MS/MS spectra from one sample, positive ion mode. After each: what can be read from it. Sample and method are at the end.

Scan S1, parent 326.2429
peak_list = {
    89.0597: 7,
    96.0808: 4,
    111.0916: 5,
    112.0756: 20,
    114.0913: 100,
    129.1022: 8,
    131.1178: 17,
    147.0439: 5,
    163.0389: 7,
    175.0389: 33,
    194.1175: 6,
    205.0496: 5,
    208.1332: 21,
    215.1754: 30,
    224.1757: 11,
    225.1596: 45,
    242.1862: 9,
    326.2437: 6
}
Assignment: Ion formula probably C17H32N3O3+. Estimated probability 0.79. tR 3.0 min.

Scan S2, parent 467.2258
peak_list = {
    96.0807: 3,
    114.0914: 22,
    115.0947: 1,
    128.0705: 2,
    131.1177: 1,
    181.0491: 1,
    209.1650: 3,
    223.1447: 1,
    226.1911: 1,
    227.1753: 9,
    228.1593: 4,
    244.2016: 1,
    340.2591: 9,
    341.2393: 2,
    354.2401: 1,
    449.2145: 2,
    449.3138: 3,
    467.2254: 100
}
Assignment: Low-mass fragments fit 128.0705 C6H10NO2+, 114.0914 C6H12NO+, 96.0807 C6H10N+. tR 3.1 min.

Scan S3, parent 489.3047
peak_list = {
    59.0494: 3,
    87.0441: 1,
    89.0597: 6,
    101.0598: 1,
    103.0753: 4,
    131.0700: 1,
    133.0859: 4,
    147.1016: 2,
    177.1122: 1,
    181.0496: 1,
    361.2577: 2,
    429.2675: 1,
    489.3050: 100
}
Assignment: Ion formula probably C24H42N4NaO5+. This ion alone may not settle the call. Estimated probability 0.64. tR 3.2 min.

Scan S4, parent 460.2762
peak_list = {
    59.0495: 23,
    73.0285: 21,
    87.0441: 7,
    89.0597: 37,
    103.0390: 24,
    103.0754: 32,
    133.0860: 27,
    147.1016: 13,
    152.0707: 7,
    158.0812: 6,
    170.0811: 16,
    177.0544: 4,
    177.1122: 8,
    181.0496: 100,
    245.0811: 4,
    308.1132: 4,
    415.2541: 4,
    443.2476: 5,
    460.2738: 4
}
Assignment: Likely formula C19H38O11 ([M+NH4]+, ion C19H42NO11+). Class: Carboxylic acids and derivatives. A better scan would help confirm this. Estimated probability 0.89. tR 3.2 min.
Structure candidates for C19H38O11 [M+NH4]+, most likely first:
  O=COCCOCCOCCOCCOCCOCCOCCOCCOCCO (in silico) (0.17)
  not listed (0.83)

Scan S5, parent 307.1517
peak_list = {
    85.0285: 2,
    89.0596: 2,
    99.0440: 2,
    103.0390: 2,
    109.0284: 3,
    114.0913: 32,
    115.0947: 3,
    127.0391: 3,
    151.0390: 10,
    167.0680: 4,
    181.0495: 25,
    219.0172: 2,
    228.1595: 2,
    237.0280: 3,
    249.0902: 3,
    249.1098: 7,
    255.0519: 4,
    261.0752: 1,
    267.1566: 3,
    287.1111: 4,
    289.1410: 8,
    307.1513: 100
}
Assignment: Mass differences fit H2O to 289.1410. Ion formula probably C15H24NaO5+. A better scan would help confirm this. Estimated probability 0.80. tR 3.2 min.

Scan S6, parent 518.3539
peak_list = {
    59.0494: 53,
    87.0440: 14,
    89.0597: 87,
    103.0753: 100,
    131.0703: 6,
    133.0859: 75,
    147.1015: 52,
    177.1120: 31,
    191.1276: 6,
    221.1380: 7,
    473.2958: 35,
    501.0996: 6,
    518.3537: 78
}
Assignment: Mass differences fit C2H7N to 473.2958. Low-mass fragments fit 133.0859 C6H13O3+, 103.0753 C5H11O2+, 89.0597 C4H9O2+. Commonly read as 133.0859 (polyethylene glycol unit), 89.0597 (polyethylene glycol unit), though other structures fit. tR 3.3 min.

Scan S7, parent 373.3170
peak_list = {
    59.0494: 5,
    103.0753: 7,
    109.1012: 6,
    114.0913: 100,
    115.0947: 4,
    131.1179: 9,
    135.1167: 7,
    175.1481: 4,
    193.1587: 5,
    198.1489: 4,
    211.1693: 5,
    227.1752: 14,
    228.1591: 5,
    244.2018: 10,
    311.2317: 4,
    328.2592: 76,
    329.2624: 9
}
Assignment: Mass differences fit C2H7N to 328.2592. Low-mass fragments fit 135.1167 C10H15+, 131.1179 C6H15N2O+, 114.0913 C6H12NO+. Formula candidates: C19H41N4O3+, score 0.35. tR 3.3 min.

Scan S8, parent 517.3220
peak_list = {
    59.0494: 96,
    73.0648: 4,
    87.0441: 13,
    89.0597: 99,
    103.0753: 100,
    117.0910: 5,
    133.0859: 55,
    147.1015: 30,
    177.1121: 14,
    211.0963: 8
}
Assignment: Fragment formulas: 103.0753 C5H11O2+, 89.0597 C4H9O2+, 59.0494 C3H7O+. Tentatively COCCOCCOCCOCCOCCOCCOCCOCCOCCOCCOCCO (C23H48O12, [M+H]+). Class: Organooxygen compounds. Estimated probability 0.64. tR 3.4 min.
Structure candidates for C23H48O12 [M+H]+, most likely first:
  COCCOCCOCCOCCOCCOCCOCCOCCOCCOCCOCCO (0.64)
  not listed (0.36)

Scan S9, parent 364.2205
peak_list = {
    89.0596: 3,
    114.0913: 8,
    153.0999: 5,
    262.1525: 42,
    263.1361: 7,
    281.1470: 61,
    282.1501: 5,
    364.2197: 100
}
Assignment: Main product ions: 281.1470 C12H22N2NaO4+, 263.1361 C12H20N2NaO3+, 262.1525 C12H21N3NaO2+, 153.0999 C6H14N2NaO+, 114.0913 C6H12NO+. Ion formula probably C17H31N3NaO4+. Estimated probability 0.63. tR 3.4 min.

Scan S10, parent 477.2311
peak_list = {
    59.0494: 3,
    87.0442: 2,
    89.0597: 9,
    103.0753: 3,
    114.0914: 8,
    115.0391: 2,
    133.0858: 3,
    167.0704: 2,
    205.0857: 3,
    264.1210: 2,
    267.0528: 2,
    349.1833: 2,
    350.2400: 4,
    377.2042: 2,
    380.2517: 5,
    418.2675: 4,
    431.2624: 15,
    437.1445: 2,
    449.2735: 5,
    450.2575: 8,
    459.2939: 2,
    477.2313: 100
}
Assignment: Ion formula probably C20H38NaO11+. This ion alone may not settle the call. tR 3.4 min.

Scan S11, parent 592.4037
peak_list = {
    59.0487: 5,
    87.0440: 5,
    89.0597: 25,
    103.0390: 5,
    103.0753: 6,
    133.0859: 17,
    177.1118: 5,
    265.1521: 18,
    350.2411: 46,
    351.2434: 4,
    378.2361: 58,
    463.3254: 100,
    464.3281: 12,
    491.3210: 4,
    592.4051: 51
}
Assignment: Ion formula probably C30H58NO10+. The call may need more than this one scan. Estimated probability 0.51. tR 3.5 min.

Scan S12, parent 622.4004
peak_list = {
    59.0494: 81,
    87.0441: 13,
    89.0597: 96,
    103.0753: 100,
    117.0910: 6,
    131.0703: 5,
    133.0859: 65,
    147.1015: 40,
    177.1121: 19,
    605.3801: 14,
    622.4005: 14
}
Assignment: Fragment formulas: 103.0753 C5H11O2+, 89.0597 C4H9O2+. Tentatively COCCOCCOCCOCCOCCOCCOCCOCCOCCOCCOCCOCCOCCO (C27H56O14, [M+NH4]+). Class: Organooxygen compounds. Estimated probability 0.65. tR 3.6 min.
Structure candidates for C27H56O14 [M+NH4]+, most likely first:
  COCCOCCOCCOCCOCCOCCOCCOCCOCCOCCOCCOCCOCCO (0.65)
  not listed (0.35)

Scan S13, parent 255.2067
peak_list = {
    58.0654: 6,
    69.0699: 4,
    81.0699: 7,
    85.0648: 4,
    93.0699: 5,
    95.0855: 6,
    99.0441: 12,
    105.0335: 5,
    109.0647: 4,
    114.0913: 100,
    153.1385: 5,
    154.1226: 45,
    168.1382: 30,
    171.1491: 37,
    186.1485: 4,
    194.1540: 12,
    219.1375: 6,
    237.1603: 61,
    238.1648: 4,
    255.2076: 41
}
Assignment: Ion formula probably C14H27N2O2+. A better scan would help confirm this. Estimated probability 0.90. tR 3.7 min.

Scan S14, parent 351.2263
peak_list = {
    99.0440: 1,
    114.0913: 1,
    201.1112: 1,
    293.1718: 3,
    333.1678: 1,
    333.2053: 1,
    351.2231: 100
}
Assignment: Low-mass fragments fit 114.0913 C6H12NO+, 99.0440 C5H7O2+. tR 3.7 min.

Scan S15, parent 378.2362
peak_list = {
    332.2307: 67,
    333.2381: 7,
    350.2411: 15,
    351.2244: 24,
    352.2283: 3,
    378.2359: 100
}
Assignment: Mass differences fit HCN to 351.2244, CO to 350.2411, CH2O2 to 332.2307. Likely formula C18H33N3O4 ([M+Na]+, ion C18H33N3NaO4+). Class: Fatty Acyls. This ion alone may not settle the call. Estimated probability 0.81. tR 3.7 min.

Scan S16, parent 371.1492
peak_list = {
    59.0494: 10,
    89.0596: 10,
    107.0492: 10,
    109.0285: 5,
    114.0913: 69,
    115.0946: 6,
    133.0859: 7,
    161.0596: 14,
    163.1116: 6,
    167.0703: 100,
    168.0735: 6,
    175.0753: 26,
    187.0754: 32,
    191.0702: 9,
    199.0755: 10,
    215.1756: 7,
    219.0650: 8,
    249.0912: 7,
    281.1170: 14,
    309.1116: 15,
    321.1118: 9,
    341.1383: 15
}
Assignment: Mass differences fit CH2O to 341.1383. Peaks explained: 187.0754 C12H11O2+, 175.0753 C11H11O2+, 167.0703 C9H11O3+. Ion formula probably C21H23O6+. Estimated probability 0.88. tR 3.8 min.
Structure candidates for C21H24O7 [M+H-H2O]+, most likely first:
  Simulanol, COc1cc(C2Oc3c(OC)cc(C=CCO)cc3C2CO)cc(OC)c1O (0.20)
  not listed (0.80)

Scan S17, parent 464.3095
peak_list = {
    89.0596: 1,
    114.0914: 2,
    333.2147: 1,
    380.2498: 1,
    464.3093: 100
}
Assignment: Main product ions: 333.2147 C17H30N2NaO3+, 114.0914 C6H12NO+. Likely formula C23H43N3O5 ([M+Na]+, ion C23H43N3NaO5+). Class: Carboxylic acids and derivatives. Estimated probability 0.73. tR 3.9 min.

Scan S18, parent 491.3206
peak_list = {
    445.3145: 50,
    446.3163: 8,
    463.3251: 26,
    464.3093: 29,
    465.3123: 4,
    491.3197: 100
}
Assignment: Mass differences fit HCN to 464.3093, CO to 463.3251, CH2O2 to 445.3145. tR 3.9 min.

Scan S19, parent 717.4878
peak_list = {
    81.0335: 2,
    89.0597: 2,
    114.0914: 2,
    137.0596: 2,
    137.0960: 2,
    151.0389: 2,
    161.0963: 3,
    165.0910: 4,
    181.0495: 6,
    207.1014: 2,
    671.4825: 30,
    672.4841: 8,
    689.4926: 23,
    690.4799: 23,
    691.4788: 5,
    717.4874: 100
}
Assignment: Mass differences fit CO to 689.4926, CH2O2 to 671.4825. Low-mass fragments fit 165.0910 C10H13O2+, 114.0914 C6H12NO+, 89.0597 C4H9O2+. Formula candidates: C37H69N2O11+, score 0.16. tR 4.1 min.

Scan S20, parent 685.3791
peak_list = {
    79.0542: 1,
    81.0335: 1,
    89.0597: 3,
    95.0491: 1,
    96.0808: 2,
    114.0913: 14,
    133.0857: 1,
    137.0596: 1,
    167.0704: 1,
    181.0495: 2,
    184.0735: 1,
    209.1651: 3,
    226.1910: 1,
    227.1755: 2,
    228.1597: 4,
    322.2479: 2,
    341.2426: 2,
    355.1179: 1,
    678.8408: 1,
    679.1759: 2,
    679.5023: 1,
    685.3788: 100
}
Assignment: Low-mass fragments fit 114.0913 C6H12NO+, 96.0808 C6H10N+, 89.0597 C4H9O2+. Commonly read as 89.0597 (polyethylene glycol unit), though other structures fit. tR 4.2 min.

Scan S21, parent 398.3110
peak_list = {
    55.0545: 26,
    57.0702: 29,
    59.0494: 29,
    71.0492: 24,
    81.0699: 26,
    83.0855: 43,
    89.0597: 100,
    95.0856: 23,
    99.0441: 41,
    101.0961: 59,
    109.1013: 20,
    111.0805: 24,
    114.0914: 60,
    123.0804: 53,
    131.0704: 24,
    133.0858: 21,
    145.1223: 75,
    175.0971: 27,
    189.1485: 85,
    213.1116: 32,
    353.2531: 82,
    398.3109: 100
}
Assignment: Mass differences fit C2H7N to 353.2531. Low-mass fragments fit 145.1223 C8H17O2+, 114.0914 C6H12NO+, 89.0597 C4H9O2+. Commonly read as 89.0597 (polyethylene glycol unit), though other structures fit. tR 4.2 min.

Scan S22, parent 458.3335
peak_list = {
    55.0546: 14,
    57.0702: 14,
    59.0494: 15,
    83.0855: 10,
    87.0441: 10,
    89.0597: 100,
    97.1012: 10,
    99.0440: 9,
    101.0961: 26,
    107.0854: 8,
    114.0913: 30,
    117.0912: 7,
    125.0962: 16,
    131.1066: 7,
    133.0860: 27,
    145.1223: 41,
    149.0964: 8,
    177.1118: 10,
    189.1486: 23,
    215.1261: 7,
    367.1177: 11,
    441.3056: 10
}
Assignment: Main product ions: 145.1223 C8H17O2+, 133.0860 C6H13O3+, 101.0961 C6H13O+, 89.0597 C4H9O2+. Ion formula probably C21H48NO9+. Estimated probability 0.79. tR 4.4 min.

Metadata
Source given for the study: built environment
Instrument: Q Exactive
Preparation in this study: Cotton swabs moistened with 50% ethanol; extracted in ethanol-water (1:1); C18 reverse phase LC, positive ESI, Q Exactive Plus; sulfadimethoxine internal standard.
Sample metadata: material: cloth surface swab; method: C18 positive ESI Q Exactive Plus; extract: 50% ethanol; surface location: couch_Rarmrest; setting: office building
Study: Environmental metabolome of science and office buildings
Keywords: built environment
